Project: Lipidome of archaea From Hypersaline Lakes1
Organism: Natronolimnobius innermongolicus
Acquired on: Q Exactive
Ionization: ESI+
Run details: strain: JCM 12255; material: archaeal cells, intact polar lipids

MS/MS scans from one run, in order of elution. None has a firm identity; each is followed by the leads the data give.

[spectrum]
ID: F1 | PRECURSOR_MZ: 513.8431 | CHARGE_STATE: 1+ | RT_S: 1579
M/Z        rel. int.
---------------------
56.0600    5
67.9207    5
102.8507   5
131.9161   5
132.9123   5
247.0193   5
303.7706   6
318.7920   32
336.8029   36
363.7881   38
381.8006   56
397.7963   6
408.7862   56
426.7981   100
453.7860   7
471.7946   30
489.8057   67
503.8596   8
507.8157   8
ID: Reads as inorganic or metal-containing ion.

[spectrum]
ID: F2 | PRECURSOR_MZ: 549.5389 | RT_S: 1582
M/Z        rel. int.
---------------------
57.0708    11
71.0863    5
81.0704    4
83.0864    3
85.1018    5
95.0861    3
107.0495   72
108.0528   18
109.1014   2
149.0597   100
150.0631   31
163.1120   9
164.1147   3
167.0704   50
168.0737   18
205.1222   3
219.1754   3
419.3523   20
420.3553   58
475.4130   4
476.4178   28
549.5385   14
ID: Low-mass fragments fit 107.0495 C7H7O+, 71.0863 C5H11+.

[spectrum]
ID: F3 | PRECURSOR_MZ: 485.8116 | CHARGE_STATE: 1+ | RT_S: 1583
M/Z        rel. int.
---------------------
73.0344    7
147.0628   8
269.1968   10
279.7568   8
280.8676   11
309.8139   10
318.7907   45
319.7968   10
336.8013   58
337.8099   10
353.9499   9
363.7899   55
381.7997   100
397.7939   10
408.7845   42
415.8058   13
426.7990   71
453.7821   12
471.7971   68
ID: Reads as inorganic or metal-containing ion.

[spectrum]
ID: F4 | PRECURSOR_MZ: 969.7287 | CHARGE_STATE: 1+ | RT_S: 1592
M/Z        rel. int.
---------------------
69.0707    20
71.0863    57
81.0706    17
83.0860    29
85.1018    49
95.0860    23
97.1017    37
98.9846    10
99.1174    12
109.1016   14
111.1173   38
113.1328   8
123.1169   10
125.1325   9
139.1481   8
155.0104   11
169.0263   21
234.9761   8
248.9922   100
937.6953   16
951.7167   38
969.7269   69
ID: Low-mass fragments fit 123.1169 C9H15+, 113.1328 C8H17+, 111.1173 C8H15+, 109.1016 C8H13+, 99.1174 C7H15+, 97.1017 C7H13+, 95.0860 C7H11+, 85.1018 C6H13+, 83.0860 C6H11+, 81.0706 C6H9+, 71.0863 C5H11+, 69.0707 C5H9+.

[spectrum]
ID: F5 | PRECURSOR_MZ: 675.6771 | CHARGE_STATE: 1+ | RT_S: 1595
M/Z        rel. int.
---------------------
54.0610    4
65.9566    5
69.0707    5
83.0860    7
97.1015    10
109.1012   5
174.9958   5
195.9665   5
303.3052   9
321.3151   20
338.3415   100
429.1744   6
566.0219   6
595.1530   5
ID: Ion formula probably C44H87N2O2+. The call may need more than this one scan.

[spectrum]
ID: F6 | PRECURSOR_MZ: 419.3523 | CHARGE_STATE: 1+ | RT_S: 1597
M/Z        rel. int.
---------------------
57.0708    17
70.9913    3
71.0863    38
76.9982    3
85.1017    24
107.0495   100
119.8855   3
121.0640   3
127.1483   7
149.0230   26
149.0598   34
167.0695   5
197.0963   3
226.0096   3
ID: Ion C27H47O3+, likely [M+H]+ of C27H46O3; structure open. Class: Fatty Acyls.
Possible structures for C27H46O3 [M+H]+ (probability): 0.29 octadecyl 3-(4-hydroxyphenyl)propanoate, CCCCCCCCCCCCCCCCCCOC(=O)CCc1ccc(O)cc1; 0.71 none of these
Assigned peaks: m/z 149.0598 C9H9O2+; m/z 127.1483 C9H19+; m/z 107.0495 C7H7O+; m/z 85.1017 C6H13+; m/z 71.0863 C5H11+; m/z 57.0708 C4H9+

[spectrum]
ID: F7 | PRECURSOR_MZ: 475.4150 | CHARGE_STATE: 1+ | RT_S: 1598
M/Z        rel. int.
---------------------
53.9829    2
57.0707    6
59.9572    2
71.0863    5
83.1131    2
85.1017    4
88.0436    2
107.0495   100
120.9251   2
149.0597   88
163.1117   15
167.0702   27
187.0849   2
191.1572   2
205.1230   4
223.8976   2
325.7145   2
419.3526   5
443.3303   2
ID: [M+H]+ of C31H54O3; probably octadecyl 3-(3-tert-butyl-4-hydroxyphenyl)propanoate, CCCCCCCCCCCCCCCCCCOC(=O)CCc1ccc(O)c(C(C)(C)C)c1 or a near isomer. Class: Fatty Acyls.
Possible structures for C31H54O3 [M+H]+ (probability): 0.71 octadecyl 3-(3-tert-butyl-4-hydroxyphenyl)propanoate, CCCCCCCCCCCCCCCCCCOC(=O)CCc1ccc(O)c(C(C)(C)C)c1; 0.04 tetradecyl 3-(3,5-ditert-butyl-4-hydroxyphenyl)propanoate, CCCCCCCCCCCCCCOC(=O)CCc1cc(C(C)(C)C)c(O)c(C(C)(C)C)c1; 0.25 none of these
Assigned peaks: m/z 419.3526 C27H47O3+ loss of C4H8; m/z 167.0702 C9H11O3+; m/z 163.1117 C11H15O+; m/z 149.0597 C9H9O2+; m/z 107.0495 C7H7O+; m/z 85.1017 C6H13+; m/z 71.0863 C5H11+; m/z 57.0707 C4H9+

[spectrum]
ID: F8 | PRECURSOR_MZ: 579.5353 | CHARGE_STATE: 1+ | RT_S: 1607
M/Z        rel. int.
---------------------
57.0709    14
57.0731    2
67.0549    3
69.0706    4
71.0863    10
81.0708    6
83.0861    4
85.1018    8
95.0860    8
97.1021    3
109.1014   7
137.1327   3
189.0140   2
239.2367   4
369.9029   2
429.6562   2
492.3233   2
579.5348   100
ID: Ion C37H71O4+, likely [M+H-H2O]+ of C37H72O5; structure open. Class: Glycerolipids.
Assigned peaks: m/z 579.5348 C37H71O4+ precursor; m/z 137.1327 C10H17+; m/z 109.1014 C8H13+; m/z 97.1021 C7H13+; m/z 95.0860 C7H11+; m/z 85.1018 C6H13+; m/z 83.0861 C6H11+; m/z 81.0708 C6H9+; m/z 71.0863 C5H11+; m/z 69.0706 C5H9+; m/z 67.0549 C5H7+; m/z 57.0709 C4H9+

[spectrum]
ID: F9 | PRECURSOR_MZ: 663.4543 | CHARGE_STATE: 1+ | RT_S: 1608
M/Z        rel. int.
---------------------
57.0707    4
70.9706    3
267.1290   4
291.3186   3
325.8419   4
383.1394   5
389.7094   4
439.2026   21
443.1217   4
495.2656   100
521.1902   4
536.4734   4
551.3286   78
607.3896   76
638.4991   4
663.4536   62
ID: Ion formula probably C42H64O4P+. The call may need more than this one scan.

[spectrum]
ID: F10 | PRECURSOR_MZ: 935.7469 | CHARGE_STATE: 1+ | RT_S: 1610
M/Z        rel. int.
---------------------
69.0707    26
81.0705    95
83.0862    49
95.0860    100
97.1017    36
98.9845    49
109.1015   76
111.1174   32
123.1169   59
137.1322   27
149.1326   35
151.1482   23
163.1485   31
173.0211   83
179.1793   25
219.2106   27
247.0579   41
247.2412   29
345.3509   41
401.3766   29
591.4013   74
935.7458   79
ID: Low-mass fragments fit 163.1485 C12H19+, 123.1169 C9H15+, 111.1174 C8H15+, 109.1015 C8H13+, 97.1017 C7H13+, 95.0860 C7H11+, 83.0862 C6H11+, 81.0705 C6H9+, 69.0707 C5H9+.

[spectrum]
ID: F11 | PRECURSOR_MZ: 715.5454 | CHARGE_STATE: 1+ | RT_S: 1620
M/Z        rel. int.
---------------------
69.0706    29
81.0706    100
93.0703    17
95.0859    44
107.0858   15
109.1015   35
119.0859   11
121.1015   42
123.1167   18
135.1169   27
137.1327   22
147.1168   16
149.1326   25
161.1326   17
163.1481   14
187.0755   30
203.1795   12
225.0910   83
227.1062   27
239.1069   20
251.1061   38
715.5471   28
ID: Ion formula probably C51H71O2+.
Assigned peaks: m/z 715.5471 C51H71O2+ precursor; m/z 239.1069 C16H15O2+; m/z 203.1795 C15H23+; m/z 187.0755 C12H11O2+; m/z 163.1481 C12H19+; m/z 161.1326 C12H17+; m/z 149.1326 C11H17+; m/z 147.1168 C11H15+; m/z 137.1327 C10H17+; m/z 135.1169 C10H15+; m/z 123.1167 C9H15+; m/z 121.1015 C9H13+; m/z 119.0859 C9H11+; m/z 109.1015 C8H13+; m/z 107.0858 C8H11+; m/z 95.0859 C7H11+; m/z 93.0703 C7H9+; m/z 81.0706 C6H9+; m/z 69.0706 C5H9+

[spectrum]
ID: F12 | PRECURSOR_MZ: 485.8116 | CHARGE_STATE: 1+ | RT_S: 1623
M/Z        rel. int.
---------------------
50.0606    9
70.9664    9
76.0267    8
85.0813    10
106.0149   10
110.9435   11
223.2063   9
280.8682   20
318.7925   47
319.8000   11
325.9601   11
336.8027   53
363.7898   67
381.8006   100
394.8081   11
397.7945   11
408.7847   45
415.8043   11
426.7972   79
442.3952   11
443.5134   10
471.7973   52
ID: Reads as inorganic or metal-containing ion.

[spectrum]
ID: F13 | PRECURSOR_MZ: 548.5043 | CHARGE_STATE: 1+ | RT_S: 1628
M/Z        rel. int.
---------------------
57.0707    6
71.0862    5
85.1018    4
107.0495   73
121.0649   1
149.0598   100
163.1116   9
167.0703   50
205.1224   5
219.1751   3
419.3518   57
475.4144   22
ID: [M+NH4]+ of C35H62O3; probably Irganox 1076, CCCCCCCCCCCCCCCCCCOC(=O)CCc1cc(C(C)(C)C)c(O)c(C(C)(C)C)c1 or a near isomer. Class: Fatty Acyls.
Possible structures for C35H62O3 [M+NH4]+ (probability): 0.73 Irganox 1076, CCCCCCCCCCCCCCCCCCOC(=O)CCc1cc(C(C)(C)C)c(O)c(C(C)(C)C)c1; 0.05 octadecyl 3-(2,3-ditert-butyl-4-hydroxyphenyl)propanoate, CCCCCCCCCCCCCCCCCCOC(=O)CCc1ccc(O)c(C(C)(C)C)c1C(C)(C)C; 0.22 none of these
Assigned peaks: m/z 205.1224 C13H17O2+; m/z 167.0703 C9H11O3+; m/z 163.1116 C11H15O+; m/z 149.0598 C9H9O2+; m/z 107.0495 C7H7O+; m/z 85.1018 C6H13+; m/z 71.0862 C5H11+; m/z 57.0707 C4H9+

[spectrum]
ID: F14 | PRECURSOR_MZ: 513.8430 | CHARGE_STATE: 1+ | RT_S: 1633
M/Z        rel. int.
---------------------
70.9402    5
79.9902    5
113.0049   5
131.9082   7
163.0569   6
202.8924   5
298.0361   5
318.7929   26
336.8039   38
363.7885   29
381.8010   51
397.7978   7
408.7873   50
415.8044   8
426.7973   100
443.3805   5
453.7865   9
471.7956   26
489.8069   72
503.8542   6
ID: Reads as inorganic or metal-containing ion.

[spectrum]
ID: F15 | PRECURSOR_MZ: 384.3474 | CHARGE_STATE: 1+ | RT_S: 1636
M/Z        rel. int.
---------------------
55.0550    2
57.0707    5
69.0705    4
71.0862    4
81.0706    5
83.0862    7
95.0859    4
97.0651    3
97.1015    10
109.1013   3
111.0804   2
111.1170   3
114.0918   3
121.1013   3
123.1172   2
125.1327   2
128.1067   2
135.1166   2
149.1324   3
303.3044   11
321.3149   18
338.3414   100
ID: Ion formula C23H46NO3+; adduct and structure open.

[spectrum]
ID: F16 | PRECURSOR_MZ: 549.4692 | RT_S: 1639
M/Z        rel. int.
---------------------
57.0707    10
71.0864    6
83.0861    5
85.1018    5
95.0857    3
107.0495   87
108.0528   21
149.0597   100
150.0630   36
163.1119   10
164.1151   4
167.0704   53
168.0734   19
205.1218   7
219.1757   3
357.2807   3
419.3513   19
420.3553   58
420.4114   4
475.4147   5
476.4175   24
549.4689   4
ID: Low-mass fragments fit 107.0495 C7H7O+, 83.0861 C6H11+, 71.0864 C5H11+.

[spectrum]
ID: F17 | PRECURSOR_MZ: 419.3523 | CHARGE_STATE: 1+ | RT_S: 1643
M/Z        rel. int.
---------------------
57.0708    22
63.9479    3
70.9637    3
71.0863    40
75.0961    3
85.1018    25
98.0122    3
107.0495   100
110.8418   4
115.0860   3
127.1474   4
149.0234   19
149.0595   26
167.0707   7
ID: Ion C27H47O3+, likely [M+H]+ of C27H46O3; structure open. Class: Fatty Acyls.
Possible structures for C27H46O3 [M+H]+ (probability): 0.29 octadecyl 3-(4-hydroxyphenyl)propanoate, CCCCCCCCCCCCCCCCCCOC(=O)CCc1ccc(O)cc1; 0.71 none of these
Assigned peaks: m/z 167.0707 C9H11O3+; m/z 149.0595 C9H9O2+; m/z 107.0495 C7H7O+; m/z 85.1018 C6H13+; m/z 71.0863 C5H11+; m/z 57.0708 C4H9+

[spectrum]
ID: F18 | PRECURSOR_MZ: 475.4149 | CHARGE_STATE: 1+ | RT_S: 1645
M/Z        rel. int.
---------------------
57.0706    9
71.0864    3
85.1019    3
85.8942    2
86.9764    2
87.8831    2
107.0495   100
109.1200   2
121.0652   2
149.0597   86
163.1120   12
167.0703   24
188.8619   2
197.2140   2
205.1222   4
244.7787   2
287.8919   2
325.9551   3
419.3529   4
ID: [M+H]+ of C31H54O3; probably octadecyl 3-(3-tert-butyl-4-hydroxyphenyl)propanoate, CCCCCCCCCCCCCCCCCCOC(=O)CCc1ccc(O)c(C(C)(C)C)c1 or a near isomer. Class: Fatty Acyls.
Possible structures for C31H54O3 [M+H]+ (probability): 0.71 octadecyl 3-(3-tert-butyl-4-hydroxyphenyl)propanoate, CCCCCCCCCCCCCCCCCCOC(=O)CCc1ccc(O)c(C(C)(C)C)c1; 0.04 tetradecyl 3-(3,5-ditert-butyl-4-hydroxyphenyl)propanoate, CCCCCCCCCCCCCCOC(=O)CCc1cc(C(C)(C)C)c(O)c(C(C)(C)C)c1; 0.25 none of these
Assigned peaks: m/z 167.0703 C9H11O3+; m/z 163.1120 C11H15O+; m/z 149.0597 C9H9O2+; m/z 107.0495 C7H7O+; m/z 57.0706 C4H9+

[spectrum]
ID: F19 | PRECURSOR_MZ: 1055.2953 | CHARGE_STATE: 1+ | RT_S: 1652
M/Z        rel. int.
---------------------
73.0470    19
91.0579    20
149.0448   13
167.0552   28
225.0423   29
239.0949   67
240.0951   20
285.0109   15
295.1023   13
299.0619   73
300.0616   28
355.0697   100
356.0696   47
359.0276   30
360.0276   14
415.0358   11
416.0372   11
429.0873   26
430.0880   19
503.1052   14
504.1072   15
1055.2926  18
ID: Reads as siloxane background ion.

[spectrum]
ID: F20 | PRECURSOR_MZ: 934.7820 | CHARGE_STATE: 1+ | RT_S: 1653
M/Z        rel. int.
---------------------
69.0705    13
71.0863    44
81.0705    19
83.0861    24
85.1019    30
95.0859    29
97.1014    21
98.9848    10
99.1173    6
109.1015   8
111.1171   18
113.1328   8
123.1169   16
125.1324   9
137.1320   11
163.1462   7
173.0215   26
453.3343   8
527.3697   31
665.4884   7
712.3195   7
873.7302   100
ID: Low-mass fragments fit 123.1169 C9H15+, 113.1328 C8H17+, 111.1171 C8H15+, 109.1015 C8H13+, 99.1173 C7H15+, 97.1014 C7H13+, 95.0859 C7H11+, 85.1019 C6H13+, 83.0861 C6H11+, 81.0705 C6H9+, 71.0863 C5H11+, 69.0705 C5H9+.

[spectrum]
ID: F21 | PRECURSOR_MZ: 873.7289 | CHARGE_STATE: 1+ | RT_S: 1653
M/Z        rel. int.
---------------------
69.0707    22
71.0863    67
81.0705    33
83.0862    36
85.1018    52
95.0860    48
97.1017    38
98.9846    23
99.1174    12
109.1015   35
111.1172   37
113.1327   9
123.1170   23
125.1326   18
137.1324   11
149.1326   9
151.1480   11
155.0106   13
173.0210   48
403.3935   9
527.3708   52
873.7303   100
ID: Low-mass fragments fit 125.1326 C9H17+, 123.1170 C9H15+, 113.1327 C8H17+, 111.1172 C8H15+, 109.1015 C8H13+, 99.1174 C7H15+, 97.1017 C7H13+, 95.0860 C7H11+, 85.1018 C6H13+, 83.0862 C6H11+, 81.0705 C6H9+, 71.0863 C5H11+, 69.0707 C5H9+.

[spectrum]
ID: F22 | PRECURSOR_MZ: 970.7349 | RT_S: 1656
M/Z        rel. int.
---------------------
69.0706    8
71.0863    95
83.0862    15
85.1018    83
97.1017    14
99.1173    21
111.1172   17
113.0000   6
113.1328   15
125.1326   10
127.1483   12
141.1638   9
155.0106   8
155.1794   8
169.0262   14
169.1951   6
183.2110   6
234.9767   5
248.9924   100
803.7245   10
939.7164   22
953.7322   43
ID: Low-mass fragments fit 127.1483 C9H19+, 125.1326 C9H17+, 113.1328 C8H17+, 111.1172 C8H15+, 99.1173 C7H15+, 97.1017 C7H13+, 85.1018 C6H13+, 83.0862 C6H11+, 71.0863 C5H11+, 69.0706 C5H9+.
